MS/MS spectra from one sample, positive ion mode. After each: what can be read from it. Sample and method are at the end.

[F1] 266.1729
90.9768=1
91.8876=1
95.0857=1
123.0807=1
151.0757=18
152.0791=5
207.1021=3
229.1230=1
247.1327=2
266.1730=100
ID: Ion formula C13H25NNaO3+; adduct and structure open. Another ion of the same compound would help confirm this. RT = 229 s

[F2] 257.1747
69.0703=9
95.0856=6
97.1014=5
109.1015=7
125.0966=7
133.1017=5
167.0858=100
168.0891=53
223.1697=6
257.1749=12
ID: Best ion formula, uncertain: C14H25O4+. This scan alone may not settle the call. Some main peaks are unassigned, so the spectrum may be mixed. RT = 239 s

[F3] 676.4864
59.0496=100 = C3H7O+
73.0650=25 = C4H9O+
89.0598=93 = C4H9O2+
101.0600=23 = C5H9O2+
103.0755=69 = C5H11O2+
117.0547=24 = C5H9O3+
131.0707=24 = C6H11O3+
147.1019=37 = C7H15O3+
161.1178=14 = C8H17O3+
164.9207=45
ID: Ion C32H70NO13+, likely [M+NH4]+ of C32H66O13; structure open. RT = 235 s.
Structure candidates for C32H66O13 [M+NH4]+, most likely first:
- CCCCCCCOCCOCCOCCOCCOCCOCCOCCOCCOCCOCCOCCOCCOC 49%
- something else 51%

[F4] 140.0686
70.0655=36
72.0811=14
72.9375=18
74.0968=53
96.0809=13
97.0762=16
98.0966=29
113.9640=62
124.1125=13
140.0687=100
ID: Best ion formula, uncertain: C5H11NNaO2+. This spectrum alone may not be enough to confirm it. RT = 238 s

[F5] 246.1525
67.0547=16 = C5H7+ (loss of C7H17NO2S)
69.0703=16 = C5H9+ (loss of C7H15NO2S)
81.0701=31 = C6H9+ (loss of C6H15NO2S)
87.0265=25 = C4H7S+ (loss of C8H17NO2)
124.0873=80
142.1595=58 = C9H20N+ (loss of C3H4O2S)
200.1474=26 = C11H22NS+ (loss of CH2O2)
229.1260=71 = C12H21O2S+ (loss of NH3)
230.1293=12
246.1525=100 = C12H24NO2S+ (precursor)
ID: Ion formula C12H24NO2S+; adduct and structure open. RT = 230 s

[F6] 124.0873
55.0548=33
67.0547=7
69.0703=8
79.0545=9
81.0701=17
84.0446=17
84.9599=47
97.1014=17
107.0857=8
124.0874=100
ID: Best ion formula, uncertain: C6H10N3+. RT = 232 s

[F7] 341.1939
57.0704=1 = C4H9+
59.0497=15 = C3H7O+
89.0598=2 = C4H9O2+
90.9767=3
91.8885=2
115.1121=2 = C7H15O+
133.0862=2 = C6H13O3+
137.0578=3 = C6H10NaO2+
219.1746=2 = C15H23O+ (loss of CH7NaO5)
341.1939=100 = C16H30NaO6+ (precursor)
ID: Ion C16H30NaO6+, likely [M+Na]+ of C16H30O6; structure open. This scan alone may not settle the call. RT = 228 s

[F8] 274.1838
81.0701=44 = C6H9+ (loss of C8H19NO2S)
95.0856=47 = C7H11+ (loss of C7H17NO2S)
97.1013=25 = C7H13+ (loss of C7H15NO2S)
125.0965=24 = C8H13O+ (loss of C6H15NOS)
135.1173=23 = C10H15+ (loss of C4H13NO2S)
137.1330=100 = C10H17+ (loss of C4H11NO2S)
161.1326=55 = C12H17+ (loss of C2H11NO2S)
179.1435=43 = C12H19O+ (loss of C2H9NOS)
189.1127=26
257.1750=47
ID: Ion formula C14H28NO2S+; adduct and structure open. This scan alone may not settle the call. RT = 239 s

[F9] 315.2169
69.0703=28 = C5H9+
85.0286=100 = C4H5O2+
97.1013=34 = C7H13+
107.0857=15 = C8H11+
125.0965=49 = C8H13O+ (loss of C9H18O4)
171.1020=18 = C9H15O3+ (loss of C8H16O2)
189.1127=35 = C9H17O4+ (loss of C8H14O)
229.1437=36 = C12H21O4+ (loss of C5H10O)
257.1750=24 = C14H25O4+ (loss of C3H6O)
315.2168=59 = C17H31O5+ (precursor)
ID: Best ion formula, uncertain: C17H31O5+. RT = 248 s

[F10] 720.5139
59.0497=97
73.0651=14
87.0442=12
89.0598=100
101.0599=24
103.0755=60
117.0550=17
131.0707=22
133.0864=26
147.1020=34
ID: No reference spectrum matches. Formula: undetermined. By mass alone: 147.1020 C7H15O3+, 133.0864 C6H13O3+, 131.0707 C6H11O3+, 117.0550 C5H9O3+, 103.0755 C5H11O2+, 101.0599 C5H9O2+, 89.0598 C4H9O2+, 87.0442 C4H7O2+, 73.0651 C4H9O+, 59.0497 C3H7O+. Possible markers: 133.0864 (polyethylene glycol unit), 89.0598 (polyethylene glycol unit). RT = 235 s

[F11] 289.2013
69.0703=47 = C5H9+
81.0701=17 = C6H9+
90.9767=13
93.0700=9 = C7H9+ (loss of C8H20O5)
121.1015=41 = C9H13+ (loss of C6H16O5)
139.1123=61 = C9H15O+ (loss of C6H14O4)
185.1179=26 = C10H17O3+ (loss of C5H12O2)
203.1285=70 = C10H19O4+ (loss of C5H10O)
271.1907=100 = C15H27O4+ (loss of H2O)
272.1940=19
ID: Tentatively neopentyl glycol sebacate, CC(C)(CO)COC(=O)CCCCCCCCC(=O)O (C15H28O5, [M+H]+). RT = 250 s.
Structure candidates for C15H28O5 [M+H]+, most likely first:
- neopentyl glycol sebacate, CC(C)(CO)COC(=O)CCCCCCCCC(=O)O 50%
- 10-(5-hydroxypentoxy)-10-oxodecanoic acid, O=C(O)CCCCCCCCC(=O)OCCCCCO 4%
- 10-(4-hydroxypentoxy)-10-oxodecanoic acid, CC(O)CCCOC(=O)CCCCCCCCC(=O)O 4%
- something else 42%

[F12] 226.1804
81.0701=17 = C6H9+ (loss of C7H15NO2)
83.0857=18 = C6H11+ (loss of C7H13NO2)
90.9768=100
95.0857=16 = C7H11+ (loss of C6H13NO2)
107.0857=12 = C8H11+ (loss of C5H13NO2)
121.1015=11 = C9H13+ (loss of C4H11NO2)
163.1483=21 = C12H19+ (loss of CH5NO2)
180.1751=40 = C12H22N+ (loss of CH2O2)
208.1701=11 = C13H22NO+ (loss of H2O)
226.1804=56 = C13H24NO2+ (precursor)
ID: Best ion formula, uncertain: C13H24NO2+. RT = 229 s

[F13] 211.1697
67.0546=44 = C5H7+ (loss of C8H16O2)
81.0701=61 = C6H9+ (loss of C7H14O2)
83.0857=51 = C6H11+ (loss of C7H12O2)
93.0700=34 = C7H9+ (loss of C6H14O2)
95.0856=100 = C7H11+ (loss of C6H12O2)
97.1014=30 = C7H13+ (loss of C6H10O2)
109.1015=55 = C8H13+ (loss of C5H10O2)
119.0859=29
133.1017=34 = C10H13+ (loss of C3H10O2)
175.1485=47 = C13H19+ (loss of 2 H2O)
ID: Probably FA 13:1;O, C13H24O3, as [M+H-H2O]+. RT = 249 s

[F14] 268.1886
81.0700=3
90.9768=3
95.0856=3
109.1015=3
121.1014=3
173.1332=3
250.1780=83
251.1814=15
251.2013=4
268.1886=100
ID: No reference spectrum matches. Formula candidates: C13H27NNaO3+, score 0.29. Neutral losses: H2O to 250.1780. RT = 250 s

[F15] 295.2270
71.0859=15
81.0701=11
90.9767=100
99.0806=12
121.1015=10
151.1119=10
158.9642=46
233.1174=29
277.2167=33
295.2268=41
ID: Ion C18H31O3+, likely [M+H]+ of C18H30O3; structure open. Some main peaks are unassigned, so the spectrum may be mixed. RT = 244 s

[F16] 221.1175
58.0656=7
71.0495=16 = C4H7O+ (loss of C9H10O2)
90.9767=58
99.0442=100 = C5H7O2+ (loss of C8H10O)
111.9687=8
119.0494=12 = C8H7O+ (loss of C5H10O2)
123.0805=11 = C8H11O+ (loss of C5H6O2)
135.0810=10 = C9H11O+ (loss of C4H6O2)
139.9638=9
174.9857=7
ID: Ion C13H17O3+, likely [M+H]+ of C13H16O3; structure open. RT = 243 s

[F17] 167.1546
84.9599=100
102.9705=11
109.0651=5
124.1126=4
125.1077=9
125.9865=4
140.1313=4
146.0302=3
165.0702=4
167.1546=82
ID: Best ion formula, uncertain: C10H19N2+. This spectrum alone may not be enough to confirm it. RT = 250 s

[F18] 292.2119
69.0702=21 = C5H9+
83.0857=6 = C6H11+
97.1013=27 = C7H13+ (loss of C7H17NO5)
107.0857=7 = C8H11+ (loss of C6H19NO5)
125.0964=42 = C8H13O+ (loss of C6H17NO4)
171.1017=30
189.1125=61 = C9H17O4+ (loss of C5H13NO)
190.1159=7
257.1748=100 = C14H25O4+ (loss of H2O + NH3)
258.1782=19
ID: Tentatively neopentyl glycol azelate, CC(C)(CO)COC(=O)CCCCCCCC(=O)O (C14H26O5, [M+NH4]+). Class: Hydroxy acids and derivatives. RT = 231 s.
Structure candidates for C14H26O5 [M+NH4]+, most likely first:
- neopentyl glycol azelate, CC(C)(CO)COC(=O)CCCCCCCC(=O)O 54%
- 9-(5-hydroxypentoxy)-9-oxononanoic acid, O=C(O)CCCCCCCC(=O)OCCCCCO 4%
- something else 42%

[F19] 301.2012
60.0813=13
69.0702=14 = C5H9+
83.0857=20 = C6H11+
85.0286=100 = C4H5O2+
111.0807=14 = C7H11O+ (loss of C9H18O4)
157.0861=15 = C8H13O3+ (loss of C8H16O2)
175.0968=13 = C8H15O4+ (loss of C8H14O)
215.1281=13 = C11H19O4+ (loss of C5H10O)
234.9304=13
301.2016=30 = C16H29O5+ (precursor)
ID: Best ion formula, uncertain: C16H29O5+. This scan alone may not settle the call. RT = 229 s

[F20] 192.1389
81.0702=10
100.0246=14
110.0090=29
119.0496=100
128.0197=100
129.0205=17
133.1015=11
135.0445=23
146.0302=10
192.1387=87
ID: Ion formula C12H18NO+; adduct and structure open. RT = 239 s

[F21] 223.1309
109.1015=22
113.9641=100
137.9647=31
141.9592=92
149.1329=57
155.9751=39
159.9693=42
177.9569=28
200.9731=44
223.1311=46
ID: Ion formula C11H20NaO3+; adduct and structure open. Another ion of the same compound would help confirm this. Some main peaks are unassigned, so the spectrum may be mixed. RT = 228 s

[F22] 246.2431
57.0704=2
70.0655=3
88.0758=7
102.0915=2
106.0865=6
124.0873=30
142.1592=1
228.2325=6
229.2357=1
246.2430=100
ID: Ion formula C14H32NO2+; adduct and structure open. RT = 227 s

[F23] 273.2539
81.0702=17 = C6H9+ (loss of C9H24N2O2)
83.0858=24 = C6H11+ (loss of C9H22N2O2)
95.0856=39 = C7H11+ (loss of C8H22N2O2)
97.1013=25 = C7H13+ (loss of C8H20N2O2)
109.1015=34 = C8H13+ (loss of C7H20N2O2)
175.1485=60
193.1595=28
211.1700=20
228.1961=100 = C13H26NO2+ (loss of C2H7N)
229.1993=15
ID: Best ion formula, uncertain: C15H33N2O2+. This spectrum alone may not be enough to confirm it. RT = 245 s

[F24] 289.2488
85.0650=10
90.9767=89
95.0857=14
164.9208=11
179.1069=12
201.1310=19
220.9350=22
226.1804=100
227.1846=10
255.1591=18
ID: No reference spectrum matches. Formula: undetermined. By mass alone: 95.0857 C7H11+, 85.0650 C5H9O+. RT = 230 s

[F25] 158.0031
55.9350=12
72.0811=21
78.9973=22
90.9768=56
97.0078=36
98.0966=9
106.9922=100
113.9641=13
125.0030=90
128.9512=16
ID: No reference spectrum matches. Formula: undetermined. RT = 229 s

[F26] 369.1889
59.0497=46 = C3H7O+
89.0598=28 = C4H9O2+
101.0598=9 = C5H9O2+
103.0753=9 = C5H11O2+
147.1019=7 = C7H15O3+
183.1508=5
231.2510=6
232.0547=5
233.1240=6
369.1891=100 = C17H30NaO7+ (precursor)
ID: Best ion formula, uncertain: C17H30NaO7+. Another ion of the same compound would help confirm this. RT = 235 s

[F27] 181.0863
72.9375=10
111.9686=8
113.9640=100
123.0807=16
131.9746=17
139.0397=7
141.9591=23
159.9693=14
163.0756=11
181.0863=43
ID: Best ion formula, uncertain: C10H13O3+. Some main peaks are unassigned, so the spectrum may be mixed. RT = 236 s

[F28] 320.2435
69.0703=16 = C5H9+
91.8881=15
116.1540=11
125.0965=14 = C8H13O+ (loss of C8H21NO4)
171.1021=15 = C9H15O3+ (loss of C7H19NO2)
189.1133=24 = C9H17O4+ (loss of C7H17NO)
237.9588=11
257.1751=100 = C14H25O4+ (loss of C2H9NO)
258.1788=26
263.7834=11
ID: Ion C16H34NO5+, likely [M+NH4]+ of C16H30O5; structure open. RT = 233 s

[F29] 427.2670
59.0497=60 = C3H7O+
87.0443=5 = C4H7O2+
89.0598=30 = C4H9O2+
101.0598=4 = C5H9O2+
103.0754=10 = C5H11O2+
115.1121=9 = C7H15O+
133.0863=14 = C6H13O3+
147.1020=4 = C7H15O3+
177.1123=4 = C8H17O4+
427.2672=100 = C21H40NaO7+ (precursor)
ID: Ion C21H40NaO7+, likely [M+Na]+ of C21H40O7; structure open. Another ion of the same compound would help confirm this. RT = 233 s

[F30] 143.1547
72.0811=32 = C4H10N+ (loss of C4H9N)
79.0181=29
84.9599=30
98.0966=14 = C6H12N+ (loss of C2H7N)
99.0442=15
100.1122=71 = C6H14N+ (loss of C2H5N)
114.1154=100
120.0239=22
121.9665=19
143.1547=17 = C8H19N2+ (precursor)
ID: Ion C8H19N2+, likely [M+H]+ of C8H18N2; structure open. RT = 234 s

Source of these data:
Organism: Homo sapiens
Acquired on: Q Exactive
Study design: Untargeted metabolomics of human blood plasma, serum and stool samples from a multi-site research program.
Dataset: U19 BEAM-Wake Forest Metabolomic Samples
